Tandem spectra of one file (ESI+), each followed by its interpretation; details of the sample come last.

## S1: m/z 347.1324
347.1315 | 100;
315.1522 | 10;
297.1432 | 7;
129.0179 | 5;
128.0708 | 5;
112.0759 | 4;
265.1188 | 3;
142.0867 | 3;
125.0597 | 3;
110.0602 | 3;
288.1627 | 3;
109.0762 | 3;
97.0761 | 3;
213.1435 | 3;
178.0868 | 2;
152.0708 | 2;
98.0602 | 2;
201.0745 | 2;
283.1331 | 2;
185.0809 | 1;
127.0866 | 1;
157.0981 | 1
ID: Tentative composition C13H24NaO9+. This scan alone may not settle the call. RT = 125 s

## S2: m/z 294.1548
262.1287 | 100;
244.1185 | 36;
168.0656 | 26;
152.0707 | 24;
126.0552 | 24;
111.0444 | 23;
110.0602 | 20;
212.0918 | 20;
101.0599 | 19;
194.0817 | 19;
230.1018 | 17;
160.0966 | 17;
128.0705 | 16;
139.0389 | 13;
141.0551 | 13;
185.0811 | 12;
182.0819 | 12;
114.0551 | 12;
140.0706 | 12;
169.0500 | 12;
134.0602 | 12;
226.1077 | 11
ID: Losses from the precursor: CH4O to 262.1287. Tentative formulas, best first: C12H24NO7+ 0.88. Under C12H24NO7+: fragments: 262.1287 C11H20NO6+, 244.1185 C11H18NO5+, 230.1018 C10H16NO5+, 226.1077 C11H16NO4+, 212.0918 C10H14NO4+, 194.0817 C10H12NO3+, 185.0811 C9H13O4+, 182.0819 C9H12NO3+, 160.0966 C7H14NO3+, 152.0707 C8H10NO2+, 141.0551 C7H9O3+, 139.0389 C7H7O3+, 111.0444 C6H7O2+, 101.0599 C5H9O2+. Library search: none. RT = 126 s

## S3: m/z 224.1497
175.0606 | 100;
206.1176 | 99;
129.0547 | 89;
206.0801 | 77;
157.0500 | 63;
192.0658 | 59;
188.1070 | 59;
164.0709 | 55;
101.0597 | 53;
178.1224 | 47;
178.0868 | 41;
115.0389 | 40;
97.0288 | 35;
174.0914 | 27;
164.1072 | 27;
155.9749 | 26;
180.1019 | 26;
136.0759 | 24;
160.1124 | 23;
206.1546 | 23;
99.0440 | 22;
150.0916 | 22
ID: Formula: undetermined. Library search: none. RT = 129 s

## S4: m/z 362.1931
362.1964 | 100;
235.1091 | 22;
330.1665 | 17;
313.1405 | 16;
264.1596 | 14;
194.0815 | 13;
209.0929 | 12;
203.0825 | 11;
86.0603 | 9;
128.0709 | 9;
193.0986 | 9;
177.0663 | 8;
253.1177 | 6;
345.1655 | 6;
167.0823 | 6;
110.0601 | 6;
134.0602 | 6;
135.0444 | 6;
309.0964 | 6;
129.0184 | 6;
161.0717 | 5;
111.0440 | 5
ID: Losses from the precursor: NH3 to 345.1655, CH4O to 330.1665. By mass alone: 167.0823 C8H11N2O2+, 129.0184 C5H5O4+, 128.0709 C6H10NO2+, 111.0440 C6H7O2+, 110.0601 C6H8NO+, 86.0603 C4H8NO+. Formula: undetermined. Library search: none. RT = 131 s

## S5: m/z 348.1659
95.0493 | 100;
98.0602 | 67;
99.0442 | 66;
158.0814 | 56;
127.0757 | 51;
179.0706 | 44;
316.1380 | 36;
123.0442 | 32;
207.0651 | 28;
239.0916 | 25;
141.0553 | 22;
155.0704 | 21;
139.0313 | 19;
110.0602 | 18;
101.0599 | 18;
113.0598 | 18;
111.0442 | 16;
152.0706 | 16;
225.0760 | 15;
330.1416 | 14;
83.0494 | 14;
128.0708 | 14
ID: Tentative composition C15H26NO8+. Estimated probability 0.59. RT = 135 s.
Ranked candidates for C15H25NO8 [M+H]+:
- COC(C(COC(C)=O)OC(C)=O)C(C(C)OC(C)=O)N(C)C=O, p=0.10
- COC(C(COC(C)=O)OC(C)=O)C(NC(C)=O)C(C)OC(C)=O, p=0.05
- not listed, p=0.85
Peaks:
- 83.0494: C5H7O+
- 95.0493: C6H7O+
- 98.0602: C5H8NO+
- 99.0442: C5H7O2+
- 101.0599: C5H9O2+
- 110.0602: C6H8NO+
- 111.0442: C6H7O2+
- 113.0598: C6H9O2+
- 123.0442: C7H7O2+
- 127.0757: C7H11O2+
- 128.0708: C6H10NO2+
- 141.0553: C7H9O3+
- 152.0706: C8H10NO2+
- 155.0704: C8H11O3+
- 158.0814: C7H12NO3+
- 179.0706: C10H11O3+
- 239.0916: C12H15O5+

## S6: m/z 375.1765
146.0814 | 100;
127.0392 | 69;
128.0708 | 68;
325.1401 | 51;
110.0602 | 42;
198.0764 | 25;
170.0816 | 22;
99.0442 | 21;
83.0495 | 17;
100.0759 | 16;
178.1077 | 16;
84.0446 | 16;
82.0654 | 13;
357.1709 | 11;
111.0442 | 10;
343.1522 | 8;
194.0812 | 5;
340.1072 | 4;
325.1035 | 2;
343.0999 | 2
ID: Likely formula C16H26N2O8 ([M+H]+, ion C16H27N2O8+). Estimated probability 0.85. RT = 137 s.
Peaks:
- 82.0654: C5H8N+
- 83.0495: C5H7O+
- 84.0446: C4H6NO+
- 99.0442: C5H7O2+
- 100.0759: C5H10NO+
- 110.0602: C6H8NO+
- 111.0442: C6H7O2+
- 127.0392: C6H7O3+
- 128.0708: C6H10NO2+
- 146.0814: C6H12NO3+
- 170.0816: C8H12NO3+
- 178.1077: C7H16NO4+
- 194.0812: C10H12NO3+
- 198.0764: C9H12NO4+
- 325.1401: C15H21N2O6+ (loss of CH6O2)

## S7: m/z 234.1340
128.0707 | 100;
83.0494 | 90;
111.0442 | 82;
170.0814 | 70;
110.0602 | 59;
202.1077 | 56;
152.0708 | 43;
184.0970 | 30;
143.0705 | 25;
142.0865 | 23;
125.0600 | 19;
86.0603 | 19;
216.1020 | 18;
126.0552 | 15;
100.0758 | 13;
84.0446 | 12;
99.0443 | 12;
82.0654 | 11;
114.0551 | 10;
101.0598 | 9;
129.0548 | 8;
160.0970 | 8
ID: Tentatively N-(4-hydroxy-2,5-dimethoxy-6-methyloxan-3-yl)acetamide, COC1OC(C)C(OC)C(O)C1NC(C)=O or a related isomer (C10H19NO5, [M+H]+). Class: Organooxygen compounds. Estimated probability 0.50. RT = 138 s.
Peaks:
- 82.0654: C5H8N+
- 83.0494: C5H7O+
- 84.0446: C4H6NO+
- 86.0603: C4H8NO+
- 99.0443: C5H7O2+
- 100.0758: C5H10NO+
- 101.0598: C5H9O2+
- 110.0602: C6H8NO+
- 111.0442: C6H7O2+
- 114.0551: C5H8NO2+
- 125.0600: C7H9O2+
- 126.0552: C6H8NO2+
- 128.0707: C6H10NO2+
- 129.0548: C6H9O3+
- 142.0865: C7H12NO2+ (loss of C3H8O3)
- 143.0705: C7H11O3+ (loss of C3H9NO2)
- 152.0708: C8H10NO2+ (loss of C2H10O3)
- 160.0970: C7H14NO3+ (loss of C3H6O2)
- 170.0814: C8H12NO3+ (loss of C2H8O2)
- 184.0970: C9H14NO3+ (loss of CH6O2)
- 202.1077: C9H16NO4+ (loss of CH4O)

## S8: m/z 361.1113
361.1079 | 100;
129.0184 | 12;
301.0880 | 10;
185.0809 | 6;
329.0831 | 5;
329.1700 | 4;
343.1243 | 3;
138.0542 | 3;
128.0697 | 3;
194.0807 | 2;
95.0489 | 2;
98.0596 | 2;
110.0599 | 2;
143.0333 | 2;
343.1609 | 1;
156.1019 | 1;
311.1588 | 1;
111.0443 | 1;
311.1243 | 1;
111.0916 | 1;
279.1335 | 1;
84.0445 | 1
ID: By mass alone: 156.1019 C8H14NO2+, 129.0184 C5H5O4+, 111.0916 C6H11N2+, 111.0443 C6H7O2+, 110.0599 C6H8NO+, 95.0489 C6H7O+, 84.0445 C4H6NO+. Formula: undetermined. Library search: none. RT = 139 s

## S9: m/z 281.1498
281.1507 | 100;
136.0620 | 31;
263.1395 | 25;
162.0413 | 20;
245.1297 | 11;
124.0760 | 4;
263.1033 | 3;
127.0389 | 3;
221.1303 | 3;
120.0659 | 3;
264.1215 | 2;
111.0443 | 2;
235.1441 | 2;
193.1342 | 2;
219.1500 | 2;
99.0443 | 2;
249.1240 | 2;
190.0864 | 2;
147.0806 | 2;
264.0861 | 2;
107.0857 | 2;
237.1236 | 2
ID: Tentative composition C14H21N2O4+. RT = 139 s

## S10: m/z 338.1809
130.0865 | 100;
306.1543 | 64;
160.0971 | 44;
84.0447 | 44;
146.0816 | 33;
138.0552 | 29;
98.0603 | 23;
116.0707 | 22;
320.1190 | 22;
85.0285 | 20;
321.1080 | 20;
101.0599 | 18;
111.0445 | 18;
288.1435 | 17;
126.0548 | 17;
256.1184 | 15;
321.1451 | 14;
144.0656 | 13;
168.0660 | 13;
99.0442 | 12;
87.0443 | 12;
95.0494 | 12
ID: Likely formula C14H27NO8 ([M+H]+, ion C14H28NO8+). Estimated probability 0.74. RT = 140 s.
Peaks:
- 84.0447: C4H6NO+
- 85.0285: C4H5O2+
- 87.0443: C4H7O2+
- 95.0494: C6H7O+
- 98.0603: C5H8NO+
- 99.0442: C5H7O2+
- 101.0599: C5H9O2+
- 111.0445: C6H7O2+
- 116.0707: C5H10NO2+
- 126.0548: C6H8NO2+
- 130.0865: C6H12NO2+
- 138.0552: C7H8NO2+
- 144.0656: C6H10NO3+
- 146.0816: C6H12NO3+
- 160.0971: C7H14NO3+
- 168.0660: C8H10NO3+
- 256.1184: C12H18NO5+ (loss of C2H10O3)
- 288.1435: C13H22NO6+ (loss of CH6O2)
- 306.1543: C13H24NO7+ (loss of CH4O)

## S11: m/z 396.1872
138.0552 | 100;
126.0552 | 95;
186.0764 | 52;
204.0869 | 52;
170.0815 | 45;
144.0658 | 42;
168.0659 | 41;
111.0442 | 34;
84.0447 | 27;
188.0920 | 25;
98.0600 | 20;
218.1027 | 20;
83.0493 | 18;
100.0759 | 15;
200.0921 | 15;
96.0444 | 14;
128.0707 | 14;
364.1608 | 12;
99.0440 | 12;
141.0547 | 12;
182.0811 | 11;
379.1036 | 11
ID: Tentatively COC1OC(C)C(OC2OC(CO)C(O)C(OC)C2NC(C)=O)C(O)C1O or a related isomer (C16H29NO10, [M+H]+). Estimated probability 0.50. RT = 141 s.
Peaks:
- 83.0493: C5H7O+
- 84.0447: C4H6NO+
- 96.0444: C5H6NO+
- 98.0600: C5H8NO+
- 99.0440: C5H7O2+
- 100.0759: C5H10NO+
- 111.0442: C6H7O2+
- 126.0552: C6H8NO2+
- 128.0707: C6H10NO2+
- 138.0552: C7H8NO2+
- 141.0547: C7H9O3+
- 144.0658: C6H10NO3+
- 168.0659: C8H10NO3+
- 170.0815: C8H12NO3+
- 182.0811: C9H12NO3+
- 186.0764: C8H12NO4+
- 188.0920: C8H14NO4+
- 200.0921: C9H14NO4+
- 204.0869: C8H14NO5+
- 218.1027: C9H16NO5+
- 364.1608: C15H26NO9+ (loss of CH4O)

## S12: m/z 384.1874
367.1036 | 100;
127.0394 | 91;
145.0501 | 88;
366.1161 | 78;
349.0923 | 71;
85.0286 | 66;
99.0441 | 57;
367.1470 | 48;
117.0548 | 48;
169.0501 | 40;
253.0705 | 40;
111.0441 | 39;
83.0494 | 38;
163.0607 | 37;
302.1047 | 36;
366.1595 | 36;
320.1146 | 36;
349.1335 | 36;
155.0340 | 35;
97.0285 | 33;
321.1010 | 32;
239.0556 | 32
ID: Tentative composition C15H30NO10+. The call may need more than this one scan. Estimated probability 0.50. RT = 141 s.
Peaks:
- 83.0494: C5H7O+
- 85.0286: C4H5O2+
- 97.0285: C5H5O2+
- 99.0441: C5H7O2+
- 111.0441: C6H7O2+
- 117.0548: C5H9O3+
- 127.0394: C6H7O3+
- 145.0501: C6H9O4+
- 155.0340: C7H7O4+
- 163.0607: C6H11O5+
- 169.0501: C8H9O4+
- 253.0705: C12H13O6+

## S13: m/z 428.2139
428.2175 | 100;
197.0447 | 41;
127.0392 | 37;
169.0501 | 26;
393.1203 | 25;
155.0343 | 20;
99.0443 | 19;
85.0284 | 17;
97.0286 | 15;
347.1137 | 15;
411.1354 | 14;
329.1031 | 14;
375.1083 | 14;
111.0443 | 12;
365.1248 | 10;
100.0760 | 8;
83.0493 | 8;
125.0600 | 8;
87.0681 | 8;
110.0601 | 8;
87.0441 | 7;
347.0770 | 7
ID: By mass alone: 155.0343 C7H7O4+, 127.0392 C6H7O3+, 125.0600 C7H9O2+, 111.0443 C6H7O2+, 110.0601 C6H8NO+, 100.0760 C5H10NO+, 99.0443 C5H7O2+, 97.0286 C5H5O2+, 87.0441 C4H7O2+, 85.0284 C4H5O2+, 83.0493 C5H7O+. Formula: undetermined. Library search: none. RT = 142 s

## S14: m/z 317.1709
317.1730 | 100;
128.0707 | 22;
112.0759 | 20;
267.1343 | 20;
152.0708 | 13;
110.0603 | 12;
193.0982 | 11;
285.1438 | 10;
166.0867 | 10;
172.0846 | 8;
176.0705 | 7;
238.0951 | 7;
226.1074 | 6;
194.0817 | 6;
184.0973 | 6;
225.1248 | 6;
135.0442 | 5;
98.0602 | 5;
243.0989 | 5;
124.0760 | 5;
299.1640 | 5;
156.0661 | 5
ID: Losses from the precursor: CH4O to 285.1438, C3H9NO2 to 226.1074. Tentative formulas, best first: C14H25N2O6+ 0.87. Top candidate: [M+H]+ of C14H24N2O6. Under C14H25N2O6+: main product ions: 285.1438 C13H21N2O5+, 267.1343 C13H19N2O4+, 226.1074 C11H16NO4+, 184.0973 C9H14NO3+, 166.0867 C9H12NO2+, 156.0661 C7H10NO3+, 152.0708 C8H10NO2+, 135.0442 C8H7O2+, 128.0707 C6H10NO2+, 124.0760 C7H10NO+, 112.0759 C6H10NO+, 110.0603 C6H8NO+, 98.0602 C5H8NO+. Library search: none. RT = 143 s

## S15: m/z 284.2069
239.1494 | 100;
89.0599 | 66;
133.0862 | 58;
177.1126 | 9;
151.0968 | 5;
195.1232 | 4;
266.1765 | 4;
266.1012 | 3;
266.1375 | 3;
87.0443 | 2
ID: Tentatively 3,6,9,12,15-Pentaoxaheptadecan-1-ol, CCOCCOCCOCCOCCOCCO (C12H26O6, [M+NH4]+). Estimated probability 0.54. RT = 143 s.
Ranked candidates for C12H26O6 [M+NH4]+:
- 3,6,9,12,15-Pentaoxaheptadecan-1-ol, CCOCCOCCOCCOCCOCCO, p=0.54
- not listed, p=0.46
Peaks:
- 89.0599: C4H9O2+
- 133.0862: C6H13O3+
- 151.0968: C6H15O4+
- 239.1494: C10H23O6+ (loss of C2H7N)

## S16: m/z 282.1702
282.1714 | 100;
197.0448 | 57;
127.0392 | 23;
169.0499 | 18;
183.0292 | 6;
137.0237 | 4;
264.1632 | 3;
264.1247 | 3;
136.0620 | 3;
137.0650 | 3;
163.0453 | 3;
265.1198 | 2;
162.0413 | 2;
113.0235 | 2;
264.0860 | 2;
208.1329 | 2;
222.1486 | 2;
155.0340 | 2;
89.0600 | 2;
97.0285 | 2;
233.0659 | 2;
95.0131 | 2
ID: Composition C15H24NO4+; not identified further. RT = 145 s

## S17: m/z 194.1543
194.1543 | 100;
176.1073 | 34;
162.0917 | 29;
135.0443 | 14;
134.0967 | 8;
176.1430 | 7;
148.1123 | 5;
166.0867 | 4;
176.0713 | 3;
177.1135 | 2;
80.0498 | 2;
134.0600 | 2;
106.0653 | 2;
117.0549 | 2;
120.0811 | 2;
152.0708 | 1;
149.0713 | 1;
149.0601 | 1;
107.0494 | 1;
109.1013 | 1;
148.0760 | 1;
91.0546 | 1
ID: Likely formula C12H19NO ([M+H]+, ion C12H20NO+). RT = 146 s

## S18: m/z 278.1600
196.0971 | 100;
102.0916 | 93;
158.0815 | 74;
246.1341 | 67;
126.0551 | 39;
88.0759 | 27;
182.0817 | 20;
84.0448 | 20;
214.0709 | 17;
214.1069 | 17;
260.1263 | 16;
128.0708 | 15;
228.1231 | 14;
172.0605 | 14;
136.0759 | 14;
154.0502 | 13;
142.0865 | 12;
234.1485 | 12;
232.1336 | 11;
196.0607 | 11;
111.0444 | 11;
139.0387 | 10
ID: Likely formula C12H23NO6 ([M+H]+, ion C12H24NO6+). Estimated probability 0.86. RT = 147 s.
Peaks:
- 84.0448: C4H6NO+
- 88.0759: C4H10NO+
- 102.0916: C5H12NO+
- 111.0444: C6H7O2+
- 126.0551: C6H8NO2+
- 128.0708: C6H10NO2+
- 136.0759: C8H10NO+
- 139.0387: C7H7O3+
- 142.0865: C7H12NO2+
- 158.0815: C7H12NO3+
- 182.0817: C9H12NO3+ (loss of C3H12O3)
- 196.0971: C10H14NO3+ (loss of C2H10O3)
- 214.1069: C10H16NO4+ (loss of C2H8O2)
- 228.1231: C11H18NO4+ (loss of CH6O2)
- 246.1341: C11H20NO5+ (loss of CH4O)

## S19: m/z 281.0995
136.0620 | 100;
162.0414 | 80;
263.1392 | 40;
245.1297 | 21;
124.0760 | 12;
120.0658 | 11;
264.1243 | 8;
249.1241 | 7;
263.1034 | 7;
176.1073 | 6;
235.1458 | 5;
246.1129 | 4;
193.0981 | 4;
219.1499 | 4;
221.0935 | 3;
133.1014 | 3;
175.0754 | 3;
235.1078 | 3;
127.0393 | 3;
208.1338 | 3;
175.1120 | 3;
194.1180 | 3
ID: By mass alone: 162.0414 C6H4N5O+, 136.0620 C5H6N5+, 124.0760 C7H10NO+, 120.0658 C4H10NO3+. Possible markers: 136.0620 (protonated adenine). Formula: undetermined. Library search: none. RT = 147 s

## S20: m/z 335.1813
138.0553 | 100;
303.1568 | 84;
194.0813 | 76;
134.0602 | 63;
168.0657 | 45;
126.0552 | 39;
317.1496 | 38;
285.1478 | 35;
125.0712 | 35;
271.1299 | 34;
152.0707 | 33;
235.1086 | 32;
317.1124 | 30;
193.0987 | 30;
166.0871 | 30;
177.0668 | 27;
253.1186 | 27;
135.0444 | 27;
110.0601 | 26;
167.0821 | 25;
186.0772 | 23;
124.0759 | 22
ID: By mass alone: 167.0821 C8H11N2O2+, 126.0552 C6H8NO2+, 125.0712 C6H9N2O+, 124.0759 C7H10NO+, 110.0601 C6H8NO+. Formula: undetermined. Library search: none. RT = 150 s

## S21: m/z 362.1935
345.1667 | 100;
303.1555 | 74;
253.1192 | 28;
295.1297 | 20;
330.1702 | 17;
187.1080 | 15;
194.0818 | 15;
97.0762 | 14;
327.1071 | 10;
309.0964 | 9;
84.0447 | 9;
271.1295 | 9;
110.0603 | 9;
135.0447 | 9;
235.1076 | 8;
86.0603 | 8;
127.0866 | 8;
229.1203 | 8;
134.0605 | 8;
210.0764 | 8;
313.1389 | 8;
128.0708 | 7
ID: Losses from the precursor: NH3 to 345.1667. Tentative formulas, best first: C15H28N3O7+ 0.66. Under C15H28N3O7+: fragments: 345.1667 C15H25N2O7+, 313.1389 C14H21N2O6+, 303.1555 C13H23N2O6+, 295.1297 C14H19N2O5+, 271.1295 C12H19N2O5+, 253.1192 C12H17N2O4+, 235.1076 C12H15N2O3+, 194.0818 C10H12NO3+, 187.1080 C8H15N2O3+, 135.0447 C8H7O2+, 134.0605 C8H8NO+, 128.0708 C6H10NO2+, 127.0866 C6H11N2O+, 110.0603 C6H8NO+, 97.0762 C5H9N2+, 86.0603 C4H8NO+, 84.0447 C4H6NO+. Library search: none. RT = 152 s

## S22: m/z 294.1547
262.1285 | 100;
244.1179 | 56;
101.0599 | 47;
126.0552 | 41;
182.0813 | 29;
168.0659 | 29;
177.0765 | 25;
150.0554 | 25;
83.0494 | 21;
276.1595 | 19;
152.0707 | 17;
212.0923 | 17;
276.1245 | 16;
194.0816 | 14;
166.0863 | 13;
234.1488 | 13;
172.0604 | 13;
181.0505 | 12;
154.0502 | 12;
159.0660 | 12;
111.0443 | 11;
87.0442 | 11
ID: Likely formula C12H23NO7 ([M+H]+, ion C12H24NO7+). This scan alone may not settle the call. Estimated probability 0.83. RT = 153 s.
Peaks:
- 83.0494: C5H7O+
- 87.0442: C4H7O2+
- 101.0599: C5H9O2+
- 111.0443: C6H7O2+
- 126.0552: C6H8NO2+
- 150.0554: C8H8NO2+
- 152.0707: C8H10NO2+
- 154.0502: C7H8NO3+
- 159.0660: C7H11O4+
- 166.0863: C9H12NO2+
- 177.0765: C7H13O5+
- 181.0505: C9H9O4+
- 182.0813: C9H12NO3+
- 194.0816: C10H12NO3+
- 212.0923: C10H14NO4+ (loss of C2H10O3)
- 244.1179: C11H18NO5+ (loss of CH6O2)
- 262.1285: C11H20NO6+ (loss of CH4O)

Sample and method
Study organism: Coral reef
This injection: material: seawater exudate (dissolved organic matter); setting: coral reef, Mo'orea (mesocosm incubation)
Data set: IIN - Coral Reef Metabolites Moorea
Tags: GNPS, iin, coral reef, Moorea
